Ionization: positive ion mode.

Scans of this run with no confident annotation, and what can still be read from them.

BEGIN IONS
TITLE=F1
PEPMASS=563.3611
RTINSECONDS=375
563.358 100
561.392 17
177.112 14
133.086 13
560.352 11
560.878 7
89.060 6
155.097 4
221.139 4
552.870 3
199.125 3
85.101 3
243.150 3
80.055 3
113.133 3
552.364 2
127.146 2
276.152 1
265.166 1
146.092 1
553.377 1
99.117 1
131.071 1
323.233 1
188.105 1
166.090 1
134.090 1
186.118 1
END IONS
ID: Low-mass fragments fit 146.092 C5H12N3O2+, 133.086 C6H13O3+, 131.071 C6H11O3+, 113.133 C8H17+, 99.117 C7H15+, 89.060 C4H9O2+, 85.101 C6H13+. Possible markers: 133.086 (polyethylene glycol unit), 89.060 (polyethylene glycol unit).

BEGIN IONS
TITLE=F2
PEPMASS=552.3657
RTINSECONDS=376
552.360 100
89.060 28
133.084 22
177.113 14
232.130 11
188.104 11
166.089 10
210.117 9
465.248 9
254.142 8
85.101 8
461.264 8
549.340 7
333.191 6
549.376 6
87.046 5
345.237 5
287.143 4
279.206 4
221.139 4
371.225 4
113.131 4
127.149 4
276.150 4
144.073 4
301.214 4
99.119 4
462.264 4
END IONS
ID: Low-mass fragments fit 89.060 C4H9O2+, 85.101 C6H13+. Possible markers: 89.060 (polyethylene glycol unit).

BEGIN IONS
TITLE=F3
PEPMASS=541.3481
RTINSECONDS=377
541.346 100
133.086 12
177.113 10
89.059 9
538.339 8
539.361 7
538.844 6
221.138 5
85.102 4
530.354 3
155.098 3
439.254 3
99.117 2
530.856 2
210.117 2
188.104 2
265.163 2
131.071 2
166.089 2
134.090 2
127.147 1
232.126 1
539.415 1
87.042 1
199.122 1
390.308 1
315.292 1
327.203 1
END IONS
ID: Low-mass fragments fit 131.071 C6H11O3+, 99.117 C7H15+, 89.059 C4H9O2+, 85.102 C6H13+. Possible markers: 89.059 (polyethylene glycol unit).

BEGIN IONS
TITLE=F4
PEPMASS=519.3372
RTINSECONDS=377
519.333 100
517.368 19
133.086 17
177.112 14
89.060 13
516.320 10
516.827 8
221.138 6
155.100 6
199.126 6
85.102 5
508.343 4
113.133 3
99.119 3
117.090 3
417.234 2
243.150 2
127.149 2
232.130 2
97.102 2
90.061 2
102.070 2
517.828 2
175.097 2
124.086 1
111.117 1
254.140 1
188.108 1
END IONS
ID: Low-mass fragments fit 133.086 C6H13O3+, 124.086 C6H10N3+, 113.133 C8H17+, 111.117 C8H15+, 89.060 C4H9O2+. Possible markers: 133.086 (polyethylene glycol unit), 89.060 (polyethylene glycol unit).

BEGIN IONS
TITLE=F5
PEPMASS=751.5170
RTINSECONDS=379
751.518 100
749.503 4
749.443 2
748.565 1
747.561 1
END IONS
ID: Tentative composition C43H77O6P2+. This scan alone may not settle the call.

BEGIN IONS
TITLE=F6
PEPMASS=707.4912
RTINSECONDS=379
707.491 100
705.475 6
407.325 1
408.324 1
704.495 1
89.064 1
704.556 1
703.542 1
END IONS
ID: Tentative composition C46H69NaO2P+. This scan alone may not settle the call.

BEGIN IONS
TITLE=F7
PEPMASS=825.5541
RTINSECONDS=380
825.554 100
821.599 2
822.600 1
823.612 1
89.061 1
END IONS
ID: Tentative composition C40H82NaO15+. This ion alone may not settle the call.

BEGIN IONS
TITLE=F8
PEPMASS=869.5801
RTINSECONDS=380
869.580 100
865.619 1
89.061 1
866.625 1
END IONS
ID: Tentative composition C42H86NaO16+. This ion alone may not settle the call.
